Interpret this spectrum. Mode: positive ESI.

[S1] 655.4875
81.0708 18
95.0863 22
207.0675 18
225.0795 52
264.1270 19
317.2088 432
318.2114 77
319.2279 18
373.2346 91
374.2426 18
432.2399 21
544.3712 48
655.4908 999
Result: Ion formula probably C39H68NaO6+. A better scan would help confirm this. Observed at 412 s.
Annotated peaks: 655.4908 precursor; 544.3712 C31H53NaO6+•; 373.2346 C21H34NaO4+; 319.2279 C20H31O3+; 317.2088 C18H30NaO3+; 95.0863 C7H11+; 81.0708 C6H9+

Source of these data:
Organism or sample type: Zea mays
Instrument: Q-Exactive
Preparation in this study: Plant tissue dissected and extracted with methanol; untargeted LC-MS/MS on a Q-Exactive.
Treatment: untreated control
Extract: methanol
Material: corn plant tissue
Study: Corn-Bacillus Interaction V
